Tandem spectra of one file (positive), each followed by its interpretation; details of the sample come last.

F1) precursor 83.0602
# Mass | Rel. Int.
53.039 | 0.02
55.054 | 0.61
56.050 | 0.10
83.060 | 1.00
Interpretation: Ion C4H7N2+, likely [M+H]+ of C4H6N2; structure open. RT = 3.1 min

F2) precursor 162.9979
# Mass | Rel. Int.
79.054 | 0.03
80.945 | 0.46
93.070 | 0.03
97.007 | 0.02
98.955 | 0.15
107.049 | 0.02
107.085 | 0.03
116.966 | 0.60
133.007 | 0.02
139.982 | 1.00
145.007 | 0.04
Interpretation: Reads as inorganic or metal-containing ion. This scan alone may not settle the call. RT = 2.7 min

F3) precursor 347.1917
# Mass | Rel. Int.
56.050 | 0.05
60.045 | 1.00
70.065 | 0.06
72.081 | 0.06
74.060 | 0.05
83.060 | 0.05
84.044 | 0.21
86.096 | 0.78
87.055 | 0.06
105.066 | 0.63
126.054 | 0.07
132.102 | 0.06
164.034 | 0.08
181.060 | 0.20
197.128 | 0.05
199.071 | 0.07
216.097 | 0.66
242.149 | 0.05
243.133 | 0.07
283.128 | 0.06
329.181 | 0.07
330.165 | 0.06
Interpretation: Peaks explained: 216.097 C8H14N3O4+, 86.096 C5H12N+, 60.045 C2H6NO+. [M+H]+ of C14H26N4O6; a weak lead is Ser-Gln-Ile, CCC(C)C(NC(=O)C(CCC(N)=O)NC(=O)C(N)CO)C(=O)O or something close to it. Class: Carboxylic acids and derivatives. RT = 2.5 min.
Possible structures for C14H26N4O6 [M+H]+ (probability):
- Ser-Gln-Ile, CCC(C)C(NC(=O)C(CCC(N)=O)NC(=O)C(N)CO)C(=O)O, p=13%
- Ser-Gln-Leu, CC(C)CC(NC(=O)C(CCC(N)=O)NC(=O)C(N)CO)C(=O)O, p=10%
- not listed, p=77%

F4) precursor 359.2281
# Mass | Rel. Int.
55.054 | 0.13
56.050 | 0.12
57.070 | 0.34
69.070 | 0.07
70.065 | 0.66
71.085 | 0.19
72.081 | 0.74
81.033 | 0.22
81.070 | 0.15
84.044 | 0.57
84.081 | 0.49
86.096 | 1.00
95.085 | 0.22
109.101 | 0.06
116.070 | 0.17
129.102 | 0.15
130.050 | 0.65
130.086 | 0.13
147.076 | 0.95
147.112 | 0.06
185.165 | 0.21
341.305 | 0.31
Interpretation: [M+H]+ of C16H30N4O5; a weak lead is Leu-Val-Gln, CC(C)CC(N)C(=O)NC(C(=O)NC(CCC(N)=O)C(=O)O)C(C)C or something close to it. RT = 2.6 min

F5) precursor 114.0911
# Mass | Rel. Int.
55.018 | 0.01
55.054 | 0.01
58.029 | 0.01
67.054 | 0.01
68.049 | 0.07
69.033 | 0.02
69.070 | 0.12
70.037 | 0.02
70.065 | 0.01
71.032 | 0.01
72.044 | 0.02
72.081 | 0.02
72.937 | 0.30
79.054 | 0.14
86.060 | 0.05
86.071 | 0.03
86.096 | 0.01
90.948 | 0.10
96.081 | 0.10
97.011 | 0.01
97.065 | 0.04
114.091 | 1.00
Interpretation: Main product ions: 96.081 C6H10N+, 79.054 C6H7+, 69.070 C5H9+, 68.049 C4H6N+. Ion C6H12NO+, likely [M+H]+ of C6H11NO; structure open. RT = 2.5 min.
Possible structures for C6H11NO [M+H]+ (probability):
- Caprolactam, OC1=NCCCCC1, p=21%
- cyclopentanecarboxamide, NC(=O)C1CCCC1, p=3%
- 2-hydroxyhexanenitrile, CCCCC(O)C#N, p=3%
- not listed, p=73%

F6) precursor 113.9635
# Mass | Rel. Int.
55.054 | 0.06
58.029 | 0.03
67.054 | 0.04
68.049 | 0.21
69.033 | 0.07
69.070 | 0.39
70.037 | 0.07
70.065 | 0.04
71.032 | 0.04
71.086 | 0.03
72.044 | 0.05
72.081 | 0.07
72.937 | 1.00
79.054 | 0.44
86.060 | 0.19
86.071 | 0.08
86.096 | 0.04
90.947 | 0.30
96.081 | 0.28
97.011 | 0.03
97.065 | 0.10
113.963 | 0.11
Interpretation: Probably not a sample metabolite as such: iron adduct ion, FeC2H4NO+. RT = 2.5 min

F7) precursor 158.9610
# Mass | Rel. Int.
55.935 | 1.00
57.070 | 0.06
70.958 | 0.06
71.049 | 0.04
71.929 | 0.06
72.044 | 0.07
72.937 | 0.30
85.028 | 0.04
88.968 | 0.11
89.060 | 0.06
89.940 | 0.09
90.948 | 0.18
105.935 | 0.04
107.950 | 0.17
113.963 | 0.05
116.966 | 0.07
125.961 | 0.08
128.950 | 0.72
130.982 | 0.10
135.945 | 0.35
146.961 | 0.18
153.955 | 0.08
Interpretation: Probably not a sample metabolite as such: iron adduct ion, FeC3H5NO3+. RT = 2.4 min

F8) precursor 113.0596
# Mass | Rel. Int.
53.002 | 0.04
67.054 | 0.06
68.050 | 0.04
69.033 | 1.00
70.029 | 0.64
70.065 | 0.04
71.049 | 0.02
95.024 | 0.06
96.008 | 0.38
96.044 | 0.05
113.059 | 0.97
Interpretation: Peaks explained: 69.033 C4H5O+, 67.054 C5H7+, 53.002 C3HO+. Composition C6H9O2+; not identified further. May be an in-source fragment. RT = 2.8 min

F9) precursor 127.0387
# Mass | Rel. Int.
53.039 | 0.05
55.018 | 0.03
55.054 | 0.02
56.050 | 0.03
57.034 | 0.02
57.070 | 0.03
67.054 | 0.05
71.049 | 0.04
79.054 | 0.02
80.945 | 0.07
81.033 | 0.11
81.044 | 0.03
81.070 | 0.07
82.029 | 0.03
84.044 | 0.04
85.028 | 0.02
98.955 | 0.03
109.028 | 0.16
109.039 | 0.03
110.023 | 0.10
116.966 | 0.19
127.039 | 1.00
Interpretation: Peaks explained: 109.028 C6H5O2+, 81.033 C5H5O+, 71.049 C4H7O+, 57.034 C3H5O+, 55.018 C3H3O+, 53.039 C4H5+. Composition C6H7O3+; not identified further. RT = 2.5 min

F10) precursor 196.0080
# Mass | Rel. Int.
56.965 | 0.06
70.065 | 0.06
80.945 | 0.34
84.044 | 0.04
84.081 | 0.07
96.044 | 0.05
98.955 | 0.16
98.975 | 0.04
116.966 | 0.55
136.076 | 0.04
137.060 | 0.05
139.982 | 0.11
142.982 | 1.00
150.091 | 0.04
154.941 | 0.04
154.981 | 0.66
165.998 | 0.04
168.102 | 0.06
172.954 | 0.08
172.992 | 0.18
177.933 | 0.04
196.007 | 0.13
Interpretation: Reads as inorganic or metal-containing ion. RT = 2.5 min

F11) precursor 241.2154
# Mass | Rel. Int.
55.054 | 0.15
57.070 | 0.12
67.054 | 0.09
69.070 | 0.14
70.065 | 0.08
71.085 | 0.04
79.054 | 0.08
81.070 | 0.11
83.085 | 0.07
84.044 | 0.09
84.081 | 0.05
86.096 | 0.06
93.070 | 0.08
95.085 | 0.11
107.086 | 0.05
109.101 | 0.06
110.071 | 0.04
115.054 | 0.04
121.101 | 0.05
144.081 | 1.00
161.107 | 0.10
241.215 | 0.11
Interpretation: Peaks explained: 69.070 C5H9+, 55.054 C4H7+. Composition C15H29O2+; not identified further. Some main peaks are unassigned, so the spectrum may be mixed. RT = 2.6 min

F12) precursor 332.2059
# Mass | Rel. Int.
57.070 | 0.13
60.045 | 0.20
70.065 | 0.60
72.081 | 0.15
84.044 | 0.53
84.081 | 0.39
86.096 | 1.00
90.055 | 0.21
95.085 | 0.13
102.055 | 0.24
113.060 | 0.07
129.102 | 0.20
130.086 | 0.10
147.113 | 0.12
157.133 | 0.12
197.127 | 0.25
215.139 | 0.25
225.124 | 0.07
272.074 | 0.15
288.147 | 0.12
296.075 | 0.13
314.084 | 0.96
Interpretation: Ion C16H30NO6+, likely [M+H]+ of C16H29NO6; structure open. RT = 2.5 min.
Possible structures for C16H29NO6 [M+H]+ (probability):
- 3-hydroxyundecanoyl glutamic acid, CCCCCCCCC(O)CC(=O)NC(CCC(=O)O)C(=O)O (in silico), p=16%
- not listed, p=84%

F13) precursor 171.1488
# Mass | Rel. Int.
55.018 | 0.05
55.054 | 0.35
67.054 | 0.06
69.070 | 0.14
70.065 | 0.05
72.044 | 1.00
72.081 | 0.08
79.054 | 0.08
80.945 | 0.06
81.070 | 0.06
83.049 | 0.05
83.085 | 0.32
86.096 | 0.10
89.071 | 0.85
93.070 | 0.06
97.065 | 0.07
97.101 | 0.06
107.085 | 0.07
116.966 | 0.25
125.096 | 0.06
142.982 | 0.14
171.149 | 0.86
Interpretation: Fragments: 89.071 C3H9N2O+, 72.044 C3H6NO+, 55.054 C4H7+. Ion C9H19N2O+, likely [M+H]+ of C9H18N2O; structure open. RT = 2.5 min.
Possible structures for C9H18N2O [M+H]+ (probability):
- 3-Cyclohexyl-1,1-dimethylurea, CN(C)C(=O)NC1CCCCC1, p=22%
- not listed, p=78%

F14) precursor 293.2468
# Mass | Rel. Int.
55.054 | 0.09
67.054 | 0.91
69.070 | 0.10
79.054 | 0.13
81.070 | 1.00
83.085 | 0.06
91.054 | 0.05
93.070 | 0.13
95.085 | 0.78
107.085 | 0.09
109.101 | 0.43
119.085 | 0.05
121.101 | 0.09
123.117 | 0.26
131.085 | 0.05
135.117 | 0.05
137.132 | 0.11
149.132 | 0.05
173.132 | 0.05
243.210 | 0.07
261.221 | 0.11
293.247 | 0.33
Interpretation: Fragments: 123.117 C9H15+, 109.101 C8H13+, 95.085 C7H11+, 81.070 C6H9+, 79.054 C6H7+, 67.054 C5H7+. Tentatively the lipid FA 18:3 methyl ester (C19H32O2, [M+H]+). RT = 3.6 min

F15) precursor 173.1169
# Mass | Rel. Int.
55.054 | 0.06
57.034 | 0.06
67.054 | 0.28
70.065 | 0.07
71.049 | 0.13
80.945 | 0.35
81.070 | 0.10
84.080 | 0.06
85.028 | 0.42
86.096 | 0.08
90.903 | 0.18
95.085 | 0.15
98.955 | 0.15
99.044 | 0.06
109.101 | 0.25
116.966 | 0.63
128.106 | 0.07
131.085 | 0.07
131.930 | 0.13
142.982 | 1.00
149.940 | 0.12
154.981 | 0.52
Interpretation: Peaks explained: 109.101 C8H13+, 85.028 C4H5O2+, 67.054 C5H7+. Ion C9H17O3+, likely [M+H]+ of C9H16O3; structure open. Some main peaks are unassigned, so the spectrum may be mixed. RT = 2.5 min

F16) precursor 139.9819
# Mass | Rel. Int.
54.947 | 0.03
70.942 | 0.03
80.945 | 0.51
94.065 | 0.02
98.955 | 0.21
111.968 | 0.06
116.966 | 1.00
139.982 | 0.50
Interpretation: Reads as inorganic or metal-containing ion. RT = 2.5 min

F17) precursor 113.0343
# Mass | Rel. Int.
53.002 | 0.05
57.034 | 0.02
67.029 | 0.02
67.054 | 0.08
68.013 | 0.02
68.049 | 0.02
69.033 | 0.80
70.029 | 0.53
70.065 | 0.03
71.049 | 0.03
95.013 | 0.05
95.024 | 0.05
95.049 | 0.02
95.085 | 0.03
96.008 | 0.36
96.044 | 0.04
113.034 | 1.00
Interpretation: Main product ions: 96.008 C4H2NO2+, 70.029 C3H4NO+. Composition C4H5N2O2+; not identified further. Class: Diazines. RT = 2.5 min

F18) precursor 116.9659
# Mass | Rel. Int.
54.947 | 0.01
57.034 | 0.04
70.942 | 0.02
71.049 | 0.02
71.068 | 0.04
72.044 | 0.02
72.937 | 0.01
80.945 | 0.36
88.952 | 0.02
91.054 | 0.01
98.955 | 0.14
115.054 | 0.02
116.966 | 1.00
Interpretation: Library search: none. Formula: undetermined. Mass differences fit H2O to 98.955, 2 H2O to 80.945. RT = 2.5 min

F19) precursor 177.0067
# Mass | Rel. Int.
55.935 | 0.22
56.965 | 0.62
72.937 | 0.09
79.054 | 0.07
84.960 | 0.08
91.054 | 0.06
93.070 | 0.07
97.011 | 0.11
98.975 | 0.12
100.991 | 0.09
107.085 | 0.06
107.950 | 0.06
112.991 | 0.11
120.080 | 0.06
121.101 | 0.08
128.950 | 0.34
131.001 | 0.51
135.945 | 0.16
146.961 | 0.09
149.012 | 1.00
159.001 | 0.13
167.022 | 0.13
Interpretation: Reads as inorganic or metal-containing ion. RT = 2.5 min

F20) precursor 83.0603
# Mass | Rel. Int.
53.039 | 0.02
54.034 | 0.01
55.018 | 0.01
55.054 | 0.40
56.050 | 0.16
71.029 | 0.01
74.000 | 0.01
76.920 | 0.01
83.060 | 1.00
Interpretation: Ion C4H7N2+, likely [M+H]+ of C4H6N2; structure open. RT = 2.9 min

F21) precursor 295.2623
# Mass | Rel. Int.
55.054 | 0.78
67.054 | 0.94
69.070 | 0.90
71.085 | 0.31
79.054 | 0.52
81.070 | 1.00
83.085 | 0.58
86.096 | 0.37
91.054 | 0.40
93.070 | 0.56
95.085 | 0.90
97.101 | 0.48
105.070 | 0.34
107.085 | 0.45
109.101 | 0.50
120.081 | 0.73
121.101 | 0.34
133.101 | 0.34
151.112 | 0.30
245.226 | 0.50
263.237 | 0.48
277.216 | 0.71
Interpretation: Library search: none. Formula: undetermined. Mass differences fit CH4O to 263.237. Small ions: 95.085 C7H11+, 81.070 C6H9+, 69.070 C5H9+, 67.054 C5H7+, 55.054 C4H7+. RT = 3.5 min

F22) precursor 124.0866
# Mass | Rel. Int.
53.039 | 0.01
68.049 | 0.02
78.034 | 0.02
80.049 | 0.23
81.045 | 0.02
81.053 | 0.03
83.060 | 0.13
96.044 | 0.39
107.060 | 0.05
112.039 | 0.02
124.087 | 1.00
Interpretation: Main product ions: 83.060 C4H7N2+, 80.049 C5H6N+. Composition C6H10N3+; not identified further. RT = 3.5 min

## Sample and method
Acquired on: Q Exactive
Method: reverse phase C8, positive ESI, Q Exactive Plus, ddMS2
Run type: pooled QC
Study: Mice GIMap Large-Intestine Positive
